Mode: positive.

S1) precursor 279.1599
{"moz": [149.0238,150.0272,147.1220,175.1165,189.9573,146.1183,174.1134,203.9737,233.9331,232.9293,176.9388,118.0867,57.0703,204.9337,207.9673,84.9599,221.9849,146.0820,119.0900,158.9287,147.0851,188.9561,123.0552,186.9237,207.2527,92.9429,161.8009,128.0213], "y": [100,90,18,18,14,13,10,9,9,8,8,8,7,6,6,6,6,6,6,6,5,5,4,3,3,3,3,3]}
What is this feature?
[M+H]+ of C16H22O4; a weak lead is Dibutyl phthalate, CCCCOC(=O)c1ccccc1C(=O)OCCCC or something close to it. Some main peaks are unassigned, so the spectrum may be mixed. Observed at 3.5 min.

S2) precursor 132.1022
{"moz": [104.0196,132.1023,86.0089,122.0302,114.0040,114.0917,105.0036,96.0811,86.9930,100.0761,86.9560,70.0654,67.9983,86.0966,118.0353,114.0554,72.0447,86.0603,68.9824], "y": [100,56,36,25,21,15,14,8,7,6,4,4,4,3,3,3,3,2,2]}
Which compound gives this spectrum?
Ion C6H14NO2+, likely [M+H]+ of C6H13NO2; structure open. Some main peaks are unassigned, so the spectrum may be mixed. Observed at 3.3 min.

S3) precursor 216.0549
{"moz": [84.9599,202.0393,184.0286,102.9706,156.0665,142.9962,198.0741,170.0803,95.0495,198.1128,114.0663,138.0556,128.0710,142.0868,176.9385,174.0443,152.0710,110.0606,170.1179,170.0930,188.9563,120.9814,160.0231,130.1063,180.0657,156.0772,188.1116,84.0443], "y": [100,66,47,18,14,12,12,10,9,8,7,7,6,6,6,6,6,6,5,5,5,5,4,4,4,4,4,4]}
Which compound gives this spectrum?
Reads as calcium adduct ion (CaC7H14NO4+). Observed at 3.3 min.

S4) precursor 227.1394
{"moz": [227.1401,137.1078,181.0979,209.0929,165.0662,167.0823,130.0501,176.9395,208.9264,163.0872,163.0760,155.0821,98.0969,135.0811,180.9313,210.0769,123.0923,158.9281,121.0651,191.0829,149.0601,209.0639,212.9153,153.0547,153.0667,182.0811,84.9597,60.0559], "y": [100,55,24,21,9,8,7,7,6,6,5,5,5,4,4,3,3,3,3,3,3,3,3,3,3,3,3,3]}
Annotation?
Ion formula probably C11H19N2O3+. Another ion of the same compound would help confirm this. Observed at 3.3 min.
Peak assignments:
227.1401: C11H19N2O3+ precursor
182.0811: C9H12NO3+ loss of C2H7N
181.0979: C9H13N2O2+ loss of C2H6O
167.0823: C8H11N2O2+ loss of C3H8O
165.0662: C8H9N2O2+ loss of C3H10O
163.0872: C9H11N2O+ loss of C2H8O2
163.0760: C10H11O2+ loss of CH8N2O
155.0821: C7H11N2O2+ loss of C4H8O
153.0667: C7H9N2O2+ loss of C4H10O
153.0547: C8H9O3+ loss of C3H10N2
149.0601: C9H9O2+ loss of C2H10N2O
137.1078: C8H13N2+ loss of C3H6O3
135.0811: C9H11O+ loss of C2H8N2O2
130.0501: C5H8NO3+ loss of C6H11N
123.0923: C7H11N2+ loss of C4H8O3
121.0651: C8H9O+ loss of C3H10N2O2
98.0969: C6H12N+ loss of C5H7NO3

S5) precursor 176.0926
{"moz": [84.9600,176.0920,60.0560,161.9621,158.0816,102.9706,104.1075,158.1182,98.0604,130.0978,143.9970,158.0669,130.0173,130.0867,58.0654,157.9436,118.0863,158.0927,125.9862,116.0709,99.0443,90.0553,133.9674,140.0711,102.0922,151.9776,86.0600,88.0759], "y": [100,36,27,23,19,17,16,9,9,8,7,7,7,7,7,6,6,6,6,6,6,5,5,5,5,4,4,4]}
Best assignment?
Ion C7H14NO4+, likely [M+H]+ of C7H13NO4; structure open. Observed at 3.3 min.

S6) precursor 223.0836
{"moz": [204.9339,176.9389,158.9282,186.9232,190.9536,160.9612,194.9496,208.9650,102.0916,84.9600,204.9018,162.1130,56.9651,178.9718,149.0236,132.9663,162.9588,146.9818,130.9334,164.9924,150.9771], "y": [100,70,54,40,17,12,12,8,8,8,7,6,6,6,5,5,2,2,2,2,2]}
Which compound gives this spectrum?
Reads as inorganic or metal-containing ion. Observed at 3.2 min.

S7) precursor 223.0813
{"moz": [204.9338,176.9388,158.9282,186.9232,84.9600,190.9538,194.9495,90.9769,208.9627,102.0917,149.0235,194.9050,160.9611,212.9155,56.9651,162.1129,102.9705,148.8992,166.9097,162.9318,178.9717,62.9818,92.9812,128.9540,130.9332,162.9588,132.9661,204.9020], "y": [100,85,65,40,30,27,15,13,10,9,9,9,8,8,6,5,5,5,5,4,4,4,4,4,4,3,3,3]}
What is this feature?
Reads as inorganic or metal-containing ion. This scan alone may not settle the call. Observed at 3.0 min.

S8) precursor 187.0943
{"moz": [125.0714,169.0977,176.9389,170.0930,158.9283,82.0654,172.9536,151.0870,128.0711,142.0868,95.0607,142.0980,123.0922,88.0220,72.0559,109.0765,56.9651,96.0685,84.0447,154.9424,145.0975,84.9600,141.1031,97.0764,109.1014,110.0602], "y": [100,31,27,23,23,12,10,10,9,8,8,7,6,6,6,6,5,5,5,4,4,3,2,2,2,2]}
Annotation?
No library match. No formula scored well. Small ions: 170.0930 C7H12N3O2+, 142.0980 C6H12N3O+, 142.0868 C7H12NO2+, 128.0711 C6H10NO2+, 125.0714 C6H9N2O+, 123.0922 C7H11N2+, 109.0765 C6H9N2+, 95.0607 C5H7N2+, 82.0654 C5H8N+, 72.0559 C2H6N3+. Observed at 3.5 min.

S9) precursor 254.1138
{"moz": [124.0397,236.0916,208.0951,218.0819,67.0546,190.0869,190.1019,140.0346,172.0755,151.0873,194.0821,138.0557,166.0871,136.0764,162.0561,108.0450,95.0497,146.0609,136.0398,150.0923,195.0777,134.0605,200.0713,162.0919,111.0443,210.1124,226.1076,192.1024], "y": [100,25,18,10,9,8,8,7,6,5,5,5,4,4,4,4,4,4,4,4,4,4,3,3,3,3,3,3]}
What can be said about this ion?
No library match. Ranked ion formulas (unconfirmed): C11H16N3O4+ 0.11. Small ions: 151.0873 C8H11N2O+, 140.0346 C6H6NO3+, 124.0397 C6H6NO2+, 67.0546 C5H7+. Observed at 3.3 min.

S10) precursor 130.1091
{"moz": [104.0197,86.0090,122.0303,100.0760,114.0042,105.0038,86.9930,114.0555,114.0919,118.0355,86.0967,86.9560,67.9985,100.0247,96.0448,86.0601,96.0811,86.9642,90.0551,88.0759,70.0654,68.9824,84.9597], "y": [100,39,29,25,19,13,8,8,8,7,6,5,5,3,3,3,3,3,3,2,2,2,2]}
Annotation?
Ion formula probably C4H12N5+. The call may need more than this one scan. Some main peaks are unassigned, so the spectrum may be mixed. Observed at 3.5 min.

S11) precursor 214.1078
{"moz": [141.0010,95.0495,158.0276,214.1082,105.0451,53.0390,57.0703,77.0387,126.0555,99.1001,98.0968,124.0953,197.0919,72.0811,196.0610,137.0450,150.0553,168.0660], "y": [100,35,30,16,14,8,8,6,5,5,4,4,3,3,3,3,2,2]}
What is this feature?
Ion formula probably C10H16NO4+. The call may need more than this one scan. Some main peaks are unassigned, so the spectrum may be mixed. Observed at 3.3 min.

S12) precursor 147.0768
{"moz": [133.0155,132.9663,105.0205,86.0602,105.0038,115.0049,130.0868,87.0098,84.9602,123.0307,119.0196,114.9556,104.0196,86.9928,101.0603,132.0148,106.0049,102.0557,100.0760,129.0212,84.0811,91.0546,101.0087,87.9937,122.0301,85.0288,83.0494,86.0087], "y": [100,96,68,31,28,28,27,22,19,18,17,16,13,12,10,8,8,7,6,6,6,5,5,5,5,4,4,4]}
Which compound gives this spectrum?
Ion formula C5H11N2O3+; adduct and structure open. This scan alone may not settle the call. Some main peaks are unassigned, so the spectrum may be mixed. Observed at 3.3 min.

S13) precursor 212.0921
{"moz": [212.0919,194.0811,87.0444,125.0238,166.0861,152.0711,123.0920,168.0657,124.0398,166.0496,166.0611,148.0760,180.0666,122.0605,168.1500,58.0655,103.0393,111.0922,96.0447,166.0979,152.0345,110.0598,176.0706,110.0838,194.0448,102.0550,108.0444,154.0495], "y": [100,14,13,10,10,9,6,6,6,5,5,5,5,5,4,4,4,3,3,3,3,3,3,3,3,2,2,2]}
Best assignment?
Ion C10H14NO4+, likely [M+H]+ of C10H13NO4; structure open. Observed at 3.3 min.
Possible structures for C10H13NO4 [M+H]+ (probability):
19% 3-hydroxy-2-(4-hydroxyanilino)butanoic acid, CC(O)C(Nc1ccc(O)cc1)C(=O)O
8% CC(CO)Nc1c(O)cccc1C(=O)O
4% CC(O)CNc1c(O)cccc1C(=O)O
69% something else
Peak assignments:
212.0919: C10H14NO4+ precursor
194.0811: C10H12NO3+ loss of H2O
180.0666: C9H10NO3+ loss of CH4O
176.0706: C10H10NO2+ loss of 2 H2O
168.0657: C8H10NO3+ loss of C2H4O
166.0861: C9H12NO2+ loss of CH2O2
166.0496: C8H8NO3+ loss of C2H6O
154.0495: C7H8NO3+ loss of C3H6O
152.0711: C8H10NO2+ loss of C2H4O2
152.0345: C7H6NO3+ loss of C3H8O
148.0760: C9H10NO+ loss of CH2O2 + H2O
125.0238: C6H5O3+ loss of C4H9NO
124.0398: C6H6NO2+ loss of C4H8O2
122.0605: C7H8NO+ loss of C3H6O3
110.0598: C6H8NO+ loss of C4H6O3
108.0444: C6H6NO+ loss of C4H8O3
103.0393: C4H7O3+ loss of C6H7NO
102.0550: C4H8NO2+ loss of C6H6O2
96.0447: C5H6NO+ loss of C5H8O3
87.0444: C4H7O2+ loss of C6H7NO2
58.0655: C3H8N+ loss of C7H6O4

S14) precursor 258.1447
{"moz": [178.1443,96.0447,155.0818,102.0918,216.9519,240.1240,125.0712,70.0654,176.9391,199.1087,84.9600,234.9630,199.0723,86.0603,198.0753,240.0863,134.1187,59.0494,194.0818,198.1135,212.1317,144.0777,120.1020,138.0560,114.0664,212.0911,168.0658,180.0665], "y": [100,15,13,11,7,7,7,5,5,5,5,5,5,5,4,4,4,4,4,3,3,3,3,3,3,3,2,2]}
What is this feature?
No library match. No formula scored well. Small ions: 155.0818 C7H11N2O2+, 125.0712 C6H9N2O+, 102.0918 C5H12NO+, 96.0447 C5H6NO+, 70.0654 C4H8N+. Observed at 3.3 min.

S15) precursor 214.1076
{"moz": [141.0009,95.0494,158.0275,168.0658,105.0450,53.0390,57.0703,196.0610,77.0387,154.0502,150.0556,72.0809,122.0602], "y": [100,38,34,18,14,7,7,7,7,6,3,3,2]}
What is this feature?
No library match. No formula scored well. Neutral losses: C2H6O to 168.0658. Small ions: 168.0658 C8H10NO3+, 154.0502 C7H8NO3+, 105.0450 C6H5N2+, 95.0494 C6H7O+, 77.0387 C6H5+, 57.0703 C4H9+, 53.0390 C4H5+. Observed at 2.3 min.

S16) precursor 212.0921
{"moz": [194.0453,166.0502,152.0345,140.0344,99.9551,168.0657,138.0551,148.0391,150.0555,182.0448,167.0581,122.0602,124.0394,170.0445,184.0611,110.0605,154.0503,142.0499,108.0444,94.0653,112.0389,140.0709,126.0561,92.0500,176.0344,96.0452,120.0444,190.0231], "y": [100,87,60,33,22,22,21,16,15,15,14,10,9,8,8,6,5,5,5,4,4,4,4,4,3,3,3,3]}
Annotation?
Ion formula C10H14NO4+; adduct and structure open. Observed at 2.3 min.
Peak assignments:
184.0611: C8H10NO4+ loss of C2H4
182.0448: C8H8NO4+ loss of C2H6
170.0445: C7H8NO4+ loss of C3H6
168.0657: C8H10NO3+ loss of C2H4O
167.0581: C8H9NO3+•
166.0502: C8H8NO3+ loss of C2H6O
154.0503: C7H8NO3+ loss of C3H6O
152.0345: C7H6NO3+ loss of C3H8O
150.0555: C8H8NO2+ loss of C2H6O2
148.0391: C8H6NO2+ loss of C2H8O2
142.0499: C6H8NO3+ loss of C4H6O
140.0344: C6H6NO3+ loss of C4H8O
138.0551: C7H8NO2+ loss of C3H6O2
124.0394: C6H6NO2+ loss of C4H8O2
122.0602: C7H8NO+ loss of C3H6O3
110.0605: C6H8NO+ loss of C4H6O3
108.0444: C6H6NO+ loss of C4H8O3
94.0653: C6H8N+ loss of C4H6O4

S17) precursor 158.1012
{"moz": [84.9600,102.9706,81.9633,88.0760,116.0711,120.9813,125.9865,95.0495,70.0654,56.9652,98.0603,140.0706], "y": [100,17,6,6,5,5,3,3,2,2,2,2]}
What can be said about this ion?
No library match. No formula scored well. Observed at 3.4 min.

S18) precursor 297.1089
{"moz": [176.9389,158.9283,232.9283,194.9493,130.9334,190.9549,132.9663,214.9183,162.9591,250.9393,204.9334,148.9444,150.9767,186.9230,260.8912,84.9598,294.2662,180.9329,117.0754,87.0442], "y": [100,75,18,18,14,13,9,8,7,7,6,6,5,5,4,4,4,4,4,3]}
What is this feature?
Reads as inorganic or metal-containing ion. Observed at 3.6 min.

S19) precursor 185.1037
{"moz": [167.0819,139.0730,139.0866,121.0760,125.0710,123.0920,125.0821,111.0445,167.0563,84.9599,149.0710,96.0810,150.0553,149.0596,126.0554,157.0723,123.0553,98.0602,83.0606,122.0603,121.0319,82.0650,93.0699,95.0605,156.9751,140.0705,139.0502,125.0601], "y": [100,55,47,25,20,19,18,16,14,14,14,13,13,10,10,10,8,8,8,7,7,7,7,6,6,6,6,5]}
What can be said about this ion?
Ion formula probably C7H13N4O2+. Observed at 3.3 min.

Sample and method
Instrument: Q Exactive
Preparation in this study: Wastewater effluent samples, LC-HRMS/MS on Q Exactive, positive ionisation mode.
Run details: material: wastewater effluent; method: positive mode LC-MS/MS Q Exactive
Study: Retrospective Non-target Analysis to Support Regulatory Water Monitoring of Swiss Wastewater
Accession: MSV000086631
